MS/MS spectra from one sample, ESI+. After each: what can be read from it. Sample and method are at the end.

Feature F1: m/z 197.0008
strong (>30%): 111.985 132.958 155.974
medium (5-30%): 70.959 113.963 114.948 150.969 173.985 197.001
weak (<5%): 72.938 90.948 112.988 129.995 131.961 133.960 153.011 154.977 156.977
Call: Likely inorganic or metal-containing ion.

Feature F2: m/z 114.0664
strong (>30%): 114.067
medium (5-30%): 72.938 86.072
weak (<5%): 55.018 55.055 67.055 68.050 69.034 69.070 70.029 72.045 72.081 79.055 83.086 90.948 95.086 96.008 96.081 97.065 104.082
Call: Likely formula C4H7N3O ([M+H]+, ion C4H8N3O+).

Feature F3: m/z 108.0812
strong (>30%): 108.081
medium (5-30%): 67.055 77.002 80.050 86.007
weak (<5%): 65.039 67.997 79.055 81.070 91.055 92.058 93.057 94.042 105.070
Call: Mass differences fit NH3 to 91.055, HCN to 81.070, C2H4 to 80.050. Small ions: 91.055 C7H7+, 81.070 C6H9+, 80.050 C5H6N+, 79.055 C6H7+, 67.055 C5H7+, 65.039 C5H5+. No formula scored well. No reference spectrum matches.

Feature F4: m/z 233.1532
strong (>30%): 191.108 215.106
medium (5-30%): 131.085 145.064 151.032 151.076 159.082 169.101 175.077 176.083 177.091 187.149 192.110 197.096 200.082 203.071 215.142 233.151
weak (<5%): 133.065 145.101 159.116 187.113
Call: Best ion formula, uncertain: C15H21O2+.
Annotated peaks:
191.108 = C12H15O2+
187.149 = C14H19+
177.091 = C11H13O2+
176.083 = C11H12O2+•
175.077 = C11H11O2+
169.101 = C13H13+
159.082 = C11H11O+
151.076 = C9H11O2+
145.101 = C11H13+
145.064 = C10H9O+
133.065 = C9H9O+
131.085 = C10H11+

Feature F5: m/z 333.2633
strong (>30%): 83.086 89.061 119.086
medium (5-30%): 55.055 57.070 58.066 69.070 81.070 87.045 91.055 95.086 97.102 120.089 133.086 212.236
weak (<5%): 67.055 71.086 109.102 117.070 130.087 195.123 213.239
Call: Small ions: 133.086 C6H13O3+, 119.086 C9H11+, 97.102 C7H13+, 95.086 C7H11+, 91.055 C7H7+, 87.045 C4H7O2+, 83.086 C6H11+, 81.070 C6H9+, 69.070 C5H9+, 57.070 C4H9+, 55.055 C4H7+. No formula scored well. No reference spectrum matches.

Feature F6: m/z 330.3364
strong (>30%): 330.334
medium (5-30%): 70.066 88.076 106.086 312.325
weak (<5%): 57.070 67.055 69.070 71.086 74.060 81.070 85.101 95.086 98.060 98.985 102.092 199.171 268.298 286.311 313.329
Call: Small ions: 106.086 C4H12NO2+, 102.092 C5H12NO+, 88.076 C4H10NO+, 85.101 C6H13+, 74.060 C3H8NO+, 71.086 C5H11+, 70.066 C4H8N+, 57.070 C4H9+. No formula scored well. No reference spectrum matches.

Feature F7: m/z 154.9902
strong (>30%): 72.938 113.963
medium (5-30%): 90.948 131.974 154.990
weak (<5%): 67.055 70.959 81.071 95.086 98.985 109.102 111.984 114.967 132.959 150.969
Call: Likely inorganic or metal-containing ion.

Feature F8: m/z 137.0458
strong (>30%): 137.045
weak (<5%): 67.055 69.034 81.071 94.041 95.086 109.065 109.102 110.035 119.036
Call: Tentatively Hypoxanthine, Oc1ncnc2nc[nH]c12 (C5H4N4O, [M+H]+).

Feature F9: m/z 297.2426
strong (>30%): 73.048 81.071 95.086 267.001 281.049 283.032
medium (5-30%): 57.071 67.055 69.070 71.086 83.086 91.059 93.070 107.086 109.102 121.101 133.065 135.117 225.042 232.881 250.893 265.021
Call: The ion is C18H33O3+. Much of the strong signal is not assigned to this ion.

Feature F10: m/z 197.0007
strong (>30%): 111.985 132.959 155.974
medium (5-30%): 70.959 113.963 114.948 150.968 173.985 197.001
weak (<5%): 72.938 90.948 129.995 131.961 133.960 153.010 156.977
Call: Likely inorganic or metal-containing ion.

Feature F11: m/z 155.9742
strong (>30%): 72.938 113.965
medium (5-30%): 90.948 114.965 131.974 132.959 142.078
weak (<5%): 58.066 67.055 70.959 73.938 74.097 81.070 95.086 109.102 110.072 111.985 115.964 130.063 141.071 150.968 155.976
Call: Likely inorganic or metal-containing ion.

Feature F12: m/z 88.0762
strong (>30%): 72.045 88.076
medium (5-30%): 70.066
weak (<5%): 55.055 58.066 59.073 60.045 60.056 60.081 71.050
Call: Likely formula C4H9NO ([M+H]+, ion C4H10NO+).
Candidates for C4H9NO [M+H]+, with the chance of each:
34% Dimethylacetamide, CC(=O)N(C)C
14% Butyramide, CCCC(N)=O
11% Isobutyramide, CC(C)C(N)=O
4% 3-aminobut-3-en-1-ol, C=C(N)CCO
4% 3-iminobutan-1-ol, CC(=N)CCO
33% not listed
Annotated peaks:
88.076 = C4H10NO+ (precursor)
72.045 = C3H6NO+
70.066 = C4H8N+

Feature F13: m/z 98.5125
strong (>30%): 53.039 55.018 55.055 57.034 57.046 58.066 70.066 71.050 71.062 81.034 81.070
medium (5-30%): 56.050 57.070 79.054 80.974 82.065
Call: No formula scored well. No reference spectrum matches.

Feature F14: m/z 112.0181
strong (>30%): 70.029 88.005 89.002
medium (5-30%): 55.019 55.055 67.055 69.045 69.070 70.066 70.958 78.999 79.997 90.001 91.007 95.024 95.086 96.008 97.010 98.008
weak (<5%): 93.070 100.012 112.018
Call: Small ions: 55.019 C3H3O+. No formula scored well. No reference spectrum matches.

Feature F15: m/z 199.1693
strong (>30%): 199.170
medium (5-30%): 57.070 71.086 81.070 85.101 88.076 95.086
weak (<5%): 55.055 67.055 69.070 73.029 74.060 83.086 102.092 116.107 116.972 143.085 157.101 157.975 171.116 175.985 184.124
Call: Tentatively 2-hydroxyethyl decanoate, CCCCCCCCCC(=O)OCCO (C12H24O3, [M+H-H2O]+).
Candidates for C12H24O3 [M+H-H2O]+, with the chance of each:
51% 2-hydroxyethyl decanoate, CCCCCCCCCC(=O)OCCO
49% not listed
Annotated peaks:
199.170 = C12H23O2+ (precursor)
95.086 = C7H11+
85.101 = C6H13+
83.086 = C6H11+
81.070 = C6H9+
73.029 = C3H5O2+
71.086 = C5H11+
69.070 = C5H9+
67.055 = C5H7+
57.070 = C4H9+
55.055 = C4H7+

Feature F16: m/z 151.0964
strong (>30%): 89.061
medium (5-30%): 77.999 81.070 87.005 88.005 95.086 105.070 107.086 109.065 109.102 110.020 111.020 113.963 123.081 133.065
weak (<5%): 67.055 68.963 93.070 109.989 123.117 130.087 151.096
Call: Likely formula C6H14O4 ([M+H]+, ion C6H15O4+).
Candidates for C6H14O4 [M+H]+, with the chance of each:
24% Triethylene glycol, OCCOCCOCCO
76% not listed
Annotated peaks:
151.096 = C6H15O4+ (precursor)
89.061 = C4H9O2+
67.055 = C5H7+

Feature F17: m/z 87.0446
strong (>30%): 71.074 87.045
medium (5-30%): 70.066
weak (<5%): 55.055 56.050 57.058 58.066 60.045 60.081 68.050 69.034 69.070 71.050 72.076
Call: Mass differences fit H2O to 69.034. Small ions: 71.050 C4H7O+, 69.034 C4H5O+. No formula scored well. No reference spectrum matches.

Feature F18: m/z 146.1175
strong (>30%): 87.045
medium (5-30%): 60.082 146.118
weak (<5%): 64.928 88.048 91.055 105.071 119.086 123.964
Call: [M]+ of C7H16NO2, probably Acetylcholine, CC(=O)OCC[N+](C)(C)C. Class: Organonitrogen compounds.
Candidates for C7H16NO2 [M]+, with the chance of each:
71% Acetylcholine, CC(=O)OCC[N+](C)(C)C
5% Deoxycarnitine, C[N+](C)(C)CCCC(=O)O
24% not listed
Annotated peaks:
146.118 = C7H16NO2+ (precursor)
87.045 = C4H7O2+ from *CCOC(C)=O
60.082 = C3H10N+ protonated trimethylamine

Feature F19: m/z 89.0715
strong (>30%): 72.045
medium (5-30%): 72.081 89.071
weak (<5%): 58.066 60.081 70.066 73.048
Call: Likely formula C3H8N2O ([M+H]+, ion C3H9N2O+).
Candidates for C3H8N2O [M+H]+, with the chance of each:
7% 1,1-Dimethylurea, CN(C)C(N)=O
4% alaninamide, CC(N)C(N)=O
3% beta-alaninamide, NCCC(N)=O
86% not listed
Annotated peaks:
89.071 = C3H9N2O+ (precursor)
72.045 = C3H6NO+

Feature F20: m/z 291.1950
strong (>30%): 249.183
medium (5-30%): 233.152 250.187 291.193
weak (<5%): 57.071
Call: The ion is C18H27O3+. A better scan would help confirm this.

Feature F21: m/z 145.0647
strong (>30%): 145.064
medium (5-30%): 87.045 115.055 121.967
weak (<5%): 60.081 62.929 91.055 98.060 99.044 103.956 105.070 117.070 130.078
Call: The ion is C10H9O+.

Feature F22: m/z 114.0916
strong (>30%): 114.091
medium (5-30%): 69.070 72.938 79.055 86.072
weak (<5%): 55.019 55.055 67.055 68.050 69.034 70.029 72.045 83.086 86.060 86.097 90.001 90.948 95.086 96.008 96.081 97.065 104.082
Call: Tentatively Caprolactam, OC1=NCCCCC1 (C6H11NO, [M+H]+).
Candidates, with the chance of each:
67% Caprolactam, OC1=NCCCCC1 as [M+H]+
4% Aminocaproic acid, NCCCCCC(=O)O as [M+H-H2O]+
29% not listed
Annotated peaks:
114.091 = C6H12NO+ (precursor)
97.065 = C6H9O+
96.081 = C6H10N+
86.097 = C5H12N+
86.060 = C4H8NO+
79.055 = C6H7+
72.045 = C3H6NO+
70.029 = C3H4NO+
69.070 = C5H9+
69.034 = C4H5O+
68.050 = C4H6N+
67.055 = C5H7+
55.055 = C4H7+
55.019 = C3H3O+

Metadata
Organism listed for the study: Rattus norvegicus
MS platform: Thermo Q Exactive HF-X Orbitrap
Preparation in this study: Cells washed with PBS, quenched in methanol, extracted with methanol:water 4:1 by freeze-thaw, reconstituted in methanol:water 7:3. HSS T3 reversed-phase UPLC, Q Exactive HF-X, positive and negative ESI, full scan m/z 75-1000 with data-dependent MS2.
Method: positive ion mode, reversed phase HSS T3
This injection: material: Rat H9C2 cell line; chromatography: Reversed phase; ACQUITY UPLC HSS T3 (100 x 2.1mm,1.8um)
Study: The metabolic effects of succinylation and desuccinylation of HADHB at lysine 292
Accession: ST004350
